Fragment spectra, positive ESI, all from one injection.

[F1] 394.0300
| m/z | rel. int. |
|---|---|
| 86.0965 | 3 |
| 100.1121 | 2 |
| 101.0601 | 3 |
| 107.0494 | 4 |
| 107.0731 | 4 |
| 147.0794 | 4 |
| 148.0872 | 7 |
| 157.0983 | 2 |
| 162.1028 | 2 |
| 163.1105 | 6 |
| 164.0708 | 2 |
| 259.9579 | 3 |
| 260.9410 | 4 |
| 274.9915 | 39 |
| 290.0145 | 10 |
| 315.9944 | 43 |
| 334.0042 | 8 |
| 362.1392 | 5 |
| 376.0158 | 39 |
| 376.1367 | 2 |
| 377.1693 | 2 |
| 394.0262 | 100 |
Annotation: Low-mass fragments fit 148.0872 C8H10N3+, 107.0494 C7H7O+, 101.0601 C5H9O2+, 86.0965 C5H12N+. tR 4.4 min.

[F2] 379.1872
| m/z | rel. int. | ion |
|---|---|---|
| 136.0740 | 5 |  |
| 164.0708 | 25 | C9H10NO2+ |
| 196.0970 | 11 | C10H14NO3+ |
| 255.1142 | 4 |  |
| 274.1313 | 6 |  |
| 287.1376 | 6 |  |
| 315.0967 | 8 |  |
| 315.1333 | 20 | C17H19N2O4+ |
| 347.1237 | 12 |  |
| 347.1609 | 100 | C18H23N2O5+ |
| 379.1875 | 92 | C19H27N2O6+ (precursor) |
Annotation: C19H27N2O6+; most likely C19H26N2O6 as [M+H]+. No structure assigned. A better scan would help confirm this. Estimated probability 0.80. tR 4.5 min.

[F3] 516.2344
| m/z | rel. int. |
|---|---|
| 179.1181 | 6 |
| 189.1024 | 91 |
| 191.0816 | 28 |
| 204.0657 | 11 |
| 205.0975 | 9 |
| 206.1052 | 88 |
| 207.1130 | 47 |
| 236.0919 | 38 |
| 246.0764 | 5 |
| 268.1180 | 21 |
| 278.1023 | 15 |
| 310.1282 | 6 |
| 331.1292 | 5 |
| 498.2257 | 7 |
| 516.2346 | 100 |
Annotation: Tentative formulas, best first: C26H34N3O8+ (100% of fragment height). Top candidate: [M+H]+ of C26H33N3O8. Assuming C26H34N3O8+: fragments: 498.2257 C26H32N3O7+, 331.1292 C17H19N2O5+, 310.1282 C15H20NO6+, 278.1023 C14H16NO5+, 268.1180 C13H18NO5+, 246.0764 C13H12NO4+, 236.0919 C12H14NO4+, 207.1130 C11H15N2O2+, 205.0975 C11H13N2O2+, 204.0657 C11H10NO3+, 191.0816 C10H11N2O2+, 189.1024 C11H13N2O+, 179.1181 C10H15N2O+. tR 4.7 min.

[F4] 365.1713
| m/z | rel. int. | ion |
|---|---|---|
| 94.0277 | 17 |  |
| 101.0587 | 16 |  |
| 107.0492 | 53 | C7H7O+ |
| 129.0659 | 34 | C5H9N2O2+ |
| 130.0500 | 24 | C5H8NO3+ |
| 145.0649 | 52 | C10H9O+ |
| 159.0807 | 45 | C11H11O+ |
| 162.0552 | 14 | C9H8NO2+ |
| 187.0754 | 45 | C12H11O2+ |
| 196.0971 | 10 | C10H14NO3+ |
| 209.0925 | 14 | C10H13N2O3+ |
| 223.1083 | 15 | C11H15N2O3+ |
| 227.1019 | 14 | C10H15N2O4+ |
| 241.1185 | 18 | C11H17N2O4+ |
| 255.1138 | 10 | C15H15N2O2+ |
| 269.1291 | 11 | C16H17N2O2+ |
| 283.1079 | 16 | C16H15N2O3+ |
| 314.1387 | 13 |  |
| 315.1335 | 34 | C17H19N2O4+ |
| 333.1446 | 100 | C17H21N2O5+ |
| 347.1606 | 77 | C18H23N2O5+ |
| 365.1696 | 11 | C18H25N2O6+ (precursor) |
Annotation: C18H25N2O6+; most likely C18H24N2O6 as [M+H]+. No structure assigned. Estimated probability 0.86. tR 4.5 min.

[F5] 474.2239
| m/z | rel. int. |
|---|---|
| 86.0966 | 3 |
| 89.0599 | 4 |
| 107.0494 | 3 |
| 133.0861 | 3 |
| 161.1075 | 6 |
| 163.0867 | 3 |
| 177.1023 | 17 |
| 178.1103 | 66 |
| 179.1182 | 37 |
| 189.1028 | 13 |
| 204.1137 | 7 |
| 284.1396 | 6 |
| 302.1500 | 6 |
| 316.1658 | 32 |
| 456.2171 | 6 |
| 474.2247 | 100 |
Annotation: Tentative formulas, best first: C24H32N3O7+ (90% of fragment height). Top candidate: [M+H]+ of C24H31N3O7. Assuming C24H32N3O7+: fragments: 316.1658 C17H22N3O3+, 302.1500 C16H20N3O3+, 284.1396 C16H18N3O2+, 204.1137 C11H14N3O+, 189.1028 C11H13N2O+, 179.1182 C10H15N2O+, 177.1023 C10H13N2O+, 163.0867 C9H11N2O+, 161.1075 C10H13N2+, 107.0494 C7H7O+, 86.0966 C5H12N+. tR 4.5 min.

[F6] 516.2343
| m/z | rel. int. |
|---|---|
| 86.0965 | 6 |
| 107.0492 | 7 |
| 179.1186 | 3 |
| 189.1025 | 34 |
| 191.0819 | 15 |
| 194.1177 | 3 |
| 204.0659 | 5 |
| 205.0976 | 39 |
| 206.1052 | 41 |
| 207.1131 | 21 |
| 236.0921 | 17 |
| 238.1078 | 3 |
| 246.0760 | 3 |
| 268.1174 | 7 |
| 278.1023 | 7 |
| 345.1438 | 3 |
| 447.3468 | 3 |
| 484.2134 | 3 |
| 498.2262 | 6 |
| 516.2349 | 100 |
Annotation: Low-mass fragments fit 107.0492 C7H7O+, 86.0965 C5H12N+. Tentative formulas, best first: C26H34N3O8+ (94% of fragment height). tR 4.8 min.

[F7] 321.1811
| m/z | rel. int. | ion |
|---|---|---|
| 215.1193 | 5 |  |
| 216.1258 | 5 |  |
| 229.1343 | 11 | C14H17N2O+ |
| 261.1600 | 8 | C15H21N2O2+ |
| 289.1545 | 100 | C16H21N2O3+ |
| 303.1282 | 5 |  |
| 321.1812 | 71 | C17H25N2O4+ (precursor) |
Annotation: Ion formula probably C17H25N2O4+. Estimated probability 0.74. tR 4.7 min.

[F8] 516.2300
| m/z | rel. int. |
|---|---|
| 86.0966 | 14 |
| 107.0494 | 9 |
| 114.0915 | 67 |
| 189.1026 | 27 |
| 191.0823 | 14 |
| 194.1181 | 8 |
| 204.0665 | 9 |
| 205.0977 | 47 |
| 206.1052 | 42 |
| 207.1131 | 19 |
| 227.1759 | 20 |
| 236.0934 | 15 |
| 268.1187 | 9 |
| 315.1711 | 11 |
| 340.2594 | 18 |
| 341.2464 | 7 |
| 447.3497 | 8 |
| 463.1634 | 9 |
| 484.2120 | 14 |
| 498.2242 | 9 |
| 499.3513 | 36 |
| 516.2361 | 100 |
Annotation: Low-mass fragments fit 114.0915 C6H12NO+, 107.0494 C7H7O+, 86.0966 C5H12N+. Possible markers: 86.0966 (leucine or isoleucine immonium). tR 4.9 min.

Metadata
Source given for the study: environmental samples
MS platform: Q Exactive
Study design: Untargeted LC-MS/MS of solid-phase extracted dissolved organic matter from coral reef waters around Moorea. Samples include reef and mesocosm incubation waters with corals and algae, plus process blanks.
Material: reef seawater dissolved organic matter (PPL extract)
Setting: coral reef, Moorea
Extract: solid-phase extraction (PPL)
Data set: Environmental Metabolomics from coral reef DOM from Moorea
